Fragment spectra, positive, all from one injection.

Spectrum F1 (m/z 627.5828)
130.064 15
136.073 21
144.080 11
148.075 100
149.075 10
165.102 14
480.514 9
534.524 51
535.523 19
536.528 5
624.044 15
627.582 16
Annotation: Ranked ion formulas (unconfirmed): C41H75N2O2+ (76% of fragment height). Top candidate: [M+H]+ of C41H74N2O2. If C41H75N2O2+: peaks explained: 535.523 C39H67+, 534.524 C35H68NO2+, 480.514 C32H66NO+, 165.102 C9H13N2O+, 148.075 C9H10NO+, 144.080 C10H10N+, 130.064 C9H8N+. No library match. It comes off at 11.5 min.

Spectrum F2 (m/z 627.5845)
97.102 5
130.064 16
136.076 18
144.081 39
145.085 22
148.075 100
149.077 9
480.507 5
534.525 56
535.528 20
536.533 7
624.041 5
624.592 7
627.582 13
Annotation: Low-mass fragments fit 144.081 C10H10N+, 136.076 C8H10NO+. Commonly read as 136.076 (tyrosine immonium), though other structures fit. Ranked ion formulas (unconfirmed): C41H75N2O2+ (55% of fragment height). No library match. It comes off at 11.5 min.

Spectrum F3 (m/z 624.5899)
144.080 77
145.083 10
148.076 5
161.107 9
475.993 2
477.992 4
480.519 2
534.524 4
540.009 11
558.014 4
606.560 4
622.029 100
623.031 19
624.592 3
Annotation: Low-mass fragments fit 161.107 C10H13N2+, 144.080 C10H10N+. No formula scored well. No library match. It comes off at 11.6 min.

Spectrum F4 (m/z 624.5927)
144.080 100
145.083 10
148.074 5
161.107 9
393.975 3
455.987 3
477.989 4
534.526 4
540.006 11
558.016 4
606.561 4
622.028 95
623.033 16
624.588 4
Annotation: Low-mass fragments fit 161.107 C10H13N2+, 144.080 C10H10N+. No formula scored well. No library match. It comes off at 11.6 min.

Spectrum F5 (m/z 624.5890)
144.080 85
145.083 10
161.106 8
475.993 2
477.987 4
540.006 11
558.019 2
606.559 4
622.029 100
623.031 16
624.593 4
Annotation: Low-mass fragments fit 161.106 C10H13N2+, 144.080 C10H10N+. No formula scored well. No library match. It comes off at 11.7 min.

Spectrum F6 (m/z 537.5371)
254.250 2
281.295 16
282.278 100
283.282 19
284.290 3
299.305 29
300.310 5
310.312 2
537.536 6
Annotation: [M+H]+ of C34H68N2O2; a weak lead is N-[2-(hexadecanoylamino)ethyl]hexadecanamide, CCCCCCCCCCCCCCCC(=O)NCCNC(=O)CCCCCCCCCCCCCCC or something close to it. Likely class: Fatty Acyls. Estimated probability 0.53. It comes off at 12.0 min.
Fragment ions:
  537.536 = precursor
  299.305 = C18H39N2O+
  282.278 = C18H36NO+
  281.295 = C18H37N2+
Possible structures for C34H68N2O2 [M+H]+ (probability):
  N-[2-(hexadecanoylamino)ethyl]hexadecanamide, CCCCCCCCCCCCCCCC(=O)NCCNC(=O)CCCCCCCCCCCCCCC 0.53
  not listed 0.47

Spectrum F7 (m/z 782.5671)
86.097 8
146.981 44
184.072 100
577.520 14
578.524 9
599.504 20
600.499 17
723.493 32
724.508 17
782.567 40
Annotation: Ion formula C42H82NNaO8P+; adduct and structure open. It comes off at 12.4 min.

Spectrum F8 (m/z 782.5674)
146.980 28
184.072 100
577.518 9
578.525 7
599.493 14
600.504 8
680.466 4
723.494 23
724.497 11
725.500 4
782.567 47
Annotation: Ion formula C42H82NNaO8P+; adduct and structure open. It comes off at 13.0 min.

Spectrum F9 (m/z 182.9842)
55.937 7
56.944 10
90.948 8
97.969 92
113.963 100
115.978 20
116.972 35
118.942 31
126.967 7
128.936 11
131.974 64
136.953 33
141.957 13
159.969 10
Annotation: Likely inorganic or metal-containing ion. Estimated probability 0.80. It comes off at 13.4 min.

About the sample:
Acquired on: maXis
Method: no injection blank
Run type: blank
Title: GFOP - Food - Plate15 grain
